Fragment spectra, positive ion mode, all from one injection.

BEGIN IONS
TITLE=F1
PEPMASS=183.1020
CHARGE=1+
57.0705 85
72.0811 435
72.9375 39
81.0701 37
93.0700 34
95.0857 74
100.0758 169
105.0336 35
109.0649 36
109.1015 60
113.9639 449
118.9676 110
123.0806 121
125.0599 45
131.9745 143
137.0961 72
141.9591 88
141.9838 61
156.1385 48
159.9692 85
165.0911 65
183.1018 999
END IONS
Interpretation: Ion C10H15O3+, likely [M+H]+ of C10H14O3; structure open. Some main peaks are unassigned, so the spectrum may be mixed. It comes off at 5.6 min.

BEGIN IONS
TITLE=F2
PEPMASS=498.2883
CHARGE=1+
81.0701 77 C6H9+
92.0165 999 C2H6NOS+
110.0271 675 C2H8NO2S+
119.0867 56 C9H11+
126.0224 161 C2H8NO3S+
133.1006 64 C10H13+
147.1178 65 C11H15+
159.1165 84 C12H15+
161.1310 68
209.1327 66 C16H17+
213.1642 89 C16H21+
225.1653 60
253.1967 81
307.2418 191 C23H31+
325.2530 178 C23H33O+
335.2368 205 C24H31O+
353.2475 231 C24H33O2+
371.2575 135
389.2690 97 C24H37O4+
462.2667 149 C26H40NO4S+ loss of 2 H2O
480.2805 200
498.2883 216 C26H44NO6S+ (precursor)
END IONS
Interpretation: Ion formula probably C26H44NO6S+. Class: Steroids and steroid derivatives. Estimated probability 0.88. It comes off at 6.0 min.

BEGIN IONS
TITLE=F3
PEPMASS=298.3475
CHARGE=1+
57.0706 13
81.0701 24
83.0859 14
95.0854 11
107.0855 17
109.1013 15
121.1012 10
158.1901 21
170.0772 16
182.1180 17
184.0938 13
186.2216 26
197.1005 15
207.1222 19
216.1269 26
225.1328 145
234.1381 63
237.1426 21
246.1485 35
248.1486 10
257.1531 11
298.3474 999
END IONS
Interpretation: Ion formula probably C20H44N+. The call may need more than this one scan. It comes off at 8.2 min.

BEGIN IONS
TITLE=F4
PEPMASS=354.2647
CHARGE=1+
57.0705 144 C4H9+
71.0860 126 C5H11+
83.0860 31
93.0703 34
95.0860 86 C7H11+
109.1013 168 C8H13+
119.0862 54 C9H11+
121.1018 87 C9H13+
136.1123 518 C9H14N+
137.0963 236 C9H13O+
154.1235 36
155.1069 481 C9H15O2+
164.1071 258 C10H14NO+
182.1179 999 C10H16NO2+
200.1283 861 C10H18NO3+
242.1401 35
312.2556 105
313.2151 67
END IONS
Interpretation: Ion C20H36NO4+, likely [M+H]+ of C20H35NO4; structure open. Estimated probability 0.87. It comes off at 9.8 min.

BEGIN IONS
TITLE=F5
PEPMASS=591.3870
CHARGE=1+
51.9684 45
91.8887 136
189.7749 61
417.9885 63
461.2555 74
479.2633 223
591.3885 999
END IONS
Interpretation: Ion formula probably C32H56NaO8+. Another ion of the same compound would help confirm this. It comes off at 10.6 min.

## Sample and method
Organism: Mus musculus
Acquired on: Q Exactive
Preparation in this study: Microflow LC on a Q Exactive.
Study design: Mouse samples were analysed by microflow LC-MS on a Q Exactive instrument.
Method: microflow LC, Q Exactive
Title: 07192021 samples QE data
Accession: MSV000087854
